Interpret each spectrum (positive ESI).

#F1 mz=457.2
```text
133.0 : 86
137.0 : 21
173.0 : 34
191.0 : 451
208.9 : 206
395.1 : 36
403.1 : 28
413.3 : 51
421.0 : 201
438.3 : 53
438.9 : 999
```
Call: Ion formula probably C22H33O10+. This spectrum alone may not be enough to confirm it. Retention 3026 s. Energy setting: 35.

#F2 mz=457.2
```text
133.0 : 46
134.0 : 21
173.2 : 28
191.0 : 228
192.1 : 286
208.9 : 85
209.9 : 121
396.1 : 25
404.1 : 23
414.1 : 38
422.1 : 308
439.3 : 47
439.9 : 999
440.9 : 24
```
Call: Ion formula probably C22H33O10+. This spectrum alone may not be enough to confirm it. Retention 3026 s. Energy setting: 35.

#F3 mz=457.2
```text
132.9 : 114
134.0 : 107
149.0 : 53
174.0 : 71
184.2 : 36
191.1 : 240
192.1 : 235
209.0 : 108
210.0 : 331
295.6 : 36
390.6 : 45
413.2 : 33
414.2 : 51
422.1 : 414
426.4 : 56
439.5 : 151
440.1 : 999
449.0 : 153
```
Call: Ion formula probably C22H33O10+. This spectrum alone may not be enough to confirm it. Retention 3029 s. Energy setting: 35.

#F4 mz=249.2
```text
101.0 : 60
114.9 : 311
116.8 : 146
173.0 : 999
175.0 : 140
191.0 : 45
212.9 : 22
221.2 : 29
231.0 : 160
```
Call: Ion formula probably C13H29O4+. This spectrum alone may not be enough to confirm it. Retention 3037 s. Energy setting: 35.

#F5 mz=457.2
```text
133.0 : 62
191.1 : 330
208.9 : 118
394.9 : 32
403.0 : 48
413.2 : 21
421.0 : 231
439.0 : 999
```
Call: Ion formula probably C22H33O10+. This spectrum alone may not be enough to confirm it. Retention 3024 s. Energy setting: 35.

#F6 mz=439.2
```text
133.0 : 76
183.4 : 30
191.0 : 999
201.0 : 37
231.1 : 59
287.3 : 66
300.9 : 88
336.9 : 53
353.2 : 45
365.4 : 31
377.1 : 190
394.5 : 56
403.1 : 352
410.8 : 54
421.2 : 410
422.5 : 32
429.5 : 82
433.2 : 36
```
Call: Ion formula probably C22H31O9+. This spectrum alone may not be enough to confirm it. Retention 3027 s. Energy setting: 35.

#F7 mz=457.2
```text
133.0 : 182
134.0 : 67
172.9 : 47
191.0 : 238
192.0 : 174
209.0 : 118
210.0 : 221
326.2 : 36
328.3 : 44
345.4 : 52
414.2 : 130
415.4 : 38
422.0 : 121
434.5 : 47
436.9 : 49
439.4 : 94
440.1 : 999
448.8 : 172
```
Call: Ion formula probably C22H33O10+. This spectrum alone may not be enough to confirm it. Retention 3032 s. Energy setting: 35.

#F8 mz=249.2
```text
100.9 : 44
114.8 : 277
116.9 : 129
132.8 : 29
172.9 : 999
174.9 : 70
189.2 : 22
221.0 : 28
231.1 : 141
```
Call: Ion formula probably C13H29O4+. This spectrum alone may not be enough to confirm it. Retention 3035 s. Energy setting: 35.

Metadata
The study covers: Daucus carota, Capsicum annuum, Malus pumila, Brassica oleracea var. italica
Instrument: LTQ-FT (Thermo Fisher Scientific)
Run details: organism: Brassica rapa var. pekinensis; isolate: KDRI2022_SE62_KP005; tissue: shoot
Study: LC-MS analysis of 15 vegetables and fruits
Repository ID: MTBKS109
